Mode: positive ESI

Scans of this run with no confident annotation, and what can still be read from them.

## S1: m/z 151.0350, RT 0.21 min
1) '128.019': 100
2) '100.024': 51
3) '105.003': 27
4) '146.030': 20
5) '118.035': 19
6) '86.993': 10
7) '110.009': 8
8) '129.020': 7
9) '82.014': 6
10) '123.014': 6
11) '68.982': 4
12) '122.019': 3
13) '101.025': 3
Probably not a sample metabolite as such: magnesium adduct ion, MgC5H7N2O2+. Confidence 0.79.

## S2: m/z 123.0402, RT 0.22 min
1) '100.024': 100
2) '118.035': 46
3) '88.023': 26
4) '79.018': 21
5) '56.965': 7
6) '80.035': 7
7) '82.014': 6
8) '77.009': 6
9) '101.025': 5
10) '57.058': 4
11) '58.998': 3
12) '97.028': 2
Probably not a sample metabolite as such: magnesium adduct ion, MgC4H7N2O+. Confidence 0.70.

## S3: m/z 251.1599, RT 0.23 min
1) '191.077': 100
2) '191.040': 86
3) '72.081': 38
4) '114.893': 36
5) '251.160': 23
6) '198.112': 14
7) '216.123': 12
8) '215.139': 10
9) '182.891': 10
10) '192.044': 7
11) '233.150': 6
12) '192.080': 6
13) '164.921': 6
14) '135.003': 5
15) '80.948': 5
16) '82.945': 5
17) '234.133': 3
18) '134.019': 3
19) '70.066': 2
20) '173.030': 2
Composition C10H23N2O5+; not identified further. This scan alone may not settle the call. Much of the strong signal is not assigned to this ion.

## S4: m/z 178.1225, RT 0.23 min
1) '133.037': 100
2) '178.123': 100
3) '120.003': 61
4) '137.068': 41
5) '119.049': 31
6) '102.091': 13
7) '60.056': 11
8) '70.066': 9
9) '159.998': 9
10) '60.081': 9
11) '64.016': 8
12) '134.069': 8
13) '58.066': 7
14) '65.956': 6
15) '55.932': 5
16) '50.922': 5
Tentative composition C11H16NO+. This scan alone may not settle the call.

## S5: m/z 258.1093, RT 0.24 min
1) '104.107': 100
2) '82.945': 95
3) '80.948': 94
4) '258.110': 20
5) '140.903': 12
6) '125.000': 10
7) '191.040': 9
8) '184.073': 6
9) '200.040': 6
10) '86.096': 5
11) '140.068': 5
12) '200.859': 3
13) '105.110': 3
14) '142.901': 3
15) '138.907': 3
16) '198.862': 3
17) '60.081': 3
Tentative composition C8H21NO6P+. This scan alone may not settle the call. Much of the strong signal is not assigned to this ion.

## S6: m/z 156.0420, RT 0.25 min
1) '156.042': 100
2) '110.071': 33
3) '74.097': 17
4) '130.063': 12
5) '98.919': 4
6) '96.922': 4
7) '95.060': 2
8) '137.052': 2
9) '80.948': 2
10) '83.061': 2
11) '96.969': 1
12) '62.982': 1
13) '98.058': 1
Likely inorganic or metal-containing ion. This scan alone may not settle the call. Confidence 0.78.

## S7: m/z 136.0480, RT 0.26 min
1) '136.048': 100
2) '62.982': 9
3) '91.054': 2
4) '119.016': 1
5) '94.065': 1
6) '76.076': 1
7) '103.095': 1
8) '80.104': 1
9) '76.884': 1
Tentative composition C4H7N3NaO+. Another ion of the same compound would help confirm this.

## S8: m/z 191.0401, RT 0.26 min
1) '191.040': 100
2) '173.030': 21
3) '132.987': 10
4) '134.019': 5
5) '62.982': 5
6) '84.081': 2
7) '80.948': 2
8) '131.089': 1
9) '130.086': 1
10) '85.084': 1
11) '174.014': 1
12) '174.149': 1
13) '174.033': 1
Losses from the precursor: H2O to 173.030. No confident formula. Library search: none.

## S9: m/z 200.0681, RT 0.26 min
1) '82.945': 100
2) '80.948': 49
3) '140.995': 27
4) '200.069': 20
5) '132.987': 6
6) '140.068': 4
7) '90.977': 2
Composition C7H15KNO3+; not identified further. Another ion of the same compound would help confirm this. Much of the strong signal is not assigned to this ion.

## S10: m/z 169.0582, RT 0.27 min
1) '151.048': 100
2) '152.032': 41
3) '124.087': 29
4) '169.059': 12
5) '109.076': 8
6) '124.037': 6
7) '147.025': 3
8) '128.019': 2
Likely Glutamine, NC(=O)CCC(N)C(=O)O (C5H10N2O3, [M+Na]+). Confidence 0.82.
Peaks:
  169.059 C5H10N2NaO3+ precursor
  152.032 C5H7NNaO3+ loss of NH3
  151.048 C5H8N2NaO2+ loss of H2O
  124.037 C4H7NNaO2+ loss of CH3NO
Ranked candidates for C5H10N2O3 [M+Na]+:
  Glutamine, NC(=O)CCC(N)C(=O)O 0.82
  not listed 0.18

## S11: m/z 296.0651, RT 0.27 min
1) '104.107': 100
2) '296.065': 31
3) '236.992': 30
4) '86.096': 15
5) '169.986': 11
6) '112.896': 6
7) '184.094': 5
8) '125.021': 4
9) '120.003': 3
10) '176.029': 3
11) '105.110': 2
Likely Glycero-3-phosphocholine, C[N+](C)(C)CCOP(=O)([O-])OCC(O)CO (C8H20NO6P, [M+K]+). Confidence 0.80.
Peaks:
  296.065 C8H20KNO6P+ precursor
  236.992 C5H11KO6P+ from *CCOP(=O)([O-])OCC(O)CO
  104.107 C5H14NO+ choline
  86.096 C5H12N+
Ranked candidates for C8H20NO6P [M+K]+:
  Glycero-3-phosphocholine, C[N+](C)(C)CCOP(=O)([O-])OCC(O)CO 0.80
  not listed 0.20

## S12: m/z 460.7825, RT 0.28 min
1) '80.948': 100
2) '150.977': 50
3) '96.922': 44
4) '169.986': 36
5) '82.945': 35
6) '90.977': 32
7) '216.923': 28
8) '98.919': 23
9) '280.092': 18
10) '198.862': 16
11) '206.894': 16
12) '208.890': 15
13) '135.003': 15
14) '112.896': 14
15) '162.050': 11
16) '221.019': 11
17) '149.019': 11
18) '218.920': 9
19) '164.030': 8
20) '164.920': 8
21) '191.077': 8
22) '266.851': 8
Likely inorganic or metal-containing ion. Confidence 0.80.

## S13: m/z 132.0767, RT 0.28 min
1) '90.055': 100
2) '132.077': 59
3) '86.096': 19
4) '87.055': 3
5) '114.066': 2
Likely Creatine, CN(CC(=O)O)C(=N)N (C4H9N3O2, [M+H]+). Class: Carboxylic acids and derivatives. Confidence 0.89.
Peaks:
  132.077 C4H10N3O2+ precursor
  90.055 C3H8NO2+ loss of CH2N2
Ranked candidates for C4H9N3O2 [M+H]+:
  Creatine, CN(CC(=O)O)C(=N)N 0.89
  not listed 0.11

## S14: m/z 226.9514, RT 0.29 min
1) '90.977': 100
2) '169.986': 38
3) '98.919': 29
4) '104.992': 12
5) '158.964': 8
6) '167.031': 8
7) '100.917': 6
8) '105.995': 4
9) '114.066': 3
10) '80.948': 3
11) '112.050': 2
Likely inorganic or metal-containing ion. Confidence 0.80.

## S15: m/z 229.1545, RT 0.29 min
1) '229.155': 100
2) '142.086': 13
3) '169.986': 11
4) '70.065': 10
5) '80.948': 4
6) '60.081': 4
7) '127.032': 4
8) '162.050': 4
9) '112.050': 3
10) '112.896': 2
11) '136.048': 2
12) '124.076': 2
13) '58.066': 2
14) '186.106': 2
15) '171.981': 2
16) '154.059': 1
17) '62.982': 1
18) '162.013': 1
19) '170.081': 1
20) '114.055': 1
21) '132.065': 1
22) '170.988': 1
Composition C11H21N2O3+; not identified further.

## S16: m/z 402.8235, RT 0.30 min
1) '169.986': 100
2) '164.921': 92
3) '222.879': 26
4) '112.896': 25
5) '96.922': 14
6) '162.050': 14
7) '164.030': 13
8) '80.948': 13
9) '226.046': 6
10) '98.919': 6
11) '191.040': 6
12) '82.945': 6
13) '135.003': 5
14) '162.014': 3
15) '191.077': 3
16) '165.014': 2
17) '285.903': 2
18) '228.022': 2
Likely inorganic or metal-containing ion. Confidence 0.80.

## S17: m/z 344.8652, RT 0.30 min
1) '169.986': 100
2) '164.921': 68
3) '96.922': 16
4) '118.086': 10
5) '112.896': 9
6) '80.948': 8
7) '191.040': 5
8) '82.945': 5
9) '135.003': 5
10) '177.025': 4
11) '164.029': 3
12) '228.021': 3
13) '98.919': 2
Likely inorganic or metal-containing ion. Confidence 0.80.

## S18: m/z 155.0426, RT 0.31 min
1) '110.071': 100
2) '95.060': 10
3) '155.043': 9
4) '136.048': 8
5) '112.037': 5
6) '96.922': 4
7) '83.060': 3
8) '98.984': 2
Composition C4H8N2NaO3+; not identified further. Much of the strong signal is not assigned to this ion.

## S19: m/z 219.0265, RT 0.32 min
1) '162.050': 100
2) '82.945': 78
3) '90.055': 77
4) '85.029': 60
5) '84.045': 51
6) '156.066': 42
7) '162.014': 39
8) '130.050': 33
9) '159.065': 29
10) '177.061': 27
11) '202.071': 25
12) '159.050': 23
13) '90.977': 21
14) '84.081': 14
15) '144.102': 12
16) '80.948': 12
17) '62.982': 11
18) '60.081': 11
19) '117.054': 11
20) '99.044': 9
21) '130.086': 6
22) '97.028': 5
Small ions: 130.050 C5H8NO3+, 99.044 C5H7O2+, 97.028 C5H5O2+, 90.055 C3H8NO2+, 85.029 C4H5O2+, 84.045 C4H6NO+. Often a marker: 85.029 (the acylcarnitine marker), 84.045 (glutamate or glutamine fragment); isomers are possible. No confident formula. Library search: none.

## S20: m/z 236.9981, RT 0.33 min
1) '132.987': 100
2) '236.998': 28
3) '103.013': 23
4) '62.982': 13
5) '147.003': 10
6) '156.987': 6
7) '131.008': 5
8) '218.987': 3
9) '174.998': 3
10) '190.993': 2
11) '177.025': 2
Candidate ion formulas, none certain: C8H10ClO4S+ (score 0.09, explains 62%). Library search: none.

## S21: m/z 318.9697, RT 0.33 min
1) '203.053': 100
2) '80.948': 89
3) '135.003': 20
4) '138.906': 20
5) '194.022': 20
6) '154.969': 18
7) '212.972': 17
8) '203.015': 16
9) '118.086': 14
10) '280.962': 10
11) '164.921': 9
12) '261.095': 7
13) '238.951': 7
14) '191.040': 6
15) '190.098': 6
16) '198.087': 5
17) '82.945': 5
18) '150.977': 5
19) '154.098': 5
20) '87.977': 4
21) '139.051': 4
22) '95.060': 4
Losses from the precursor: C6H12O6 to 138.906. Small ions: 118.086 C5H12NO2+. No confident formula. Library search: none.

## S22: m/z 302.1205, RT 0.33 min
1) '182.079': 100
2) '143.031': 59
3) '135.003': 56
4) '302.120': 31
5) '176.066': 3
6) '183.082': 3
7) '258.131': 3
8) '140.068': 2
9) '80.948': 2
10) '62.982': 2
Likely CC(C)C(NC(C=O)C(O)C(O)C(O)CO)C(=O)O (C11H21NO7, [M+Na]+). This scan alone may not settle the call. Confidence 0.75.
Peaks:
  302.120 C11H21NNaO7+ precursor
  182.079 C7H13NNaO3+
  143.031 C4H8NaO4+
Ranked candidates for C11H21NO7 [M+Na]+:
  CC(C)C(NC(C=O)C(O)C(O)C(O)CO)C(=O)O 0.75
  not listed 0.25
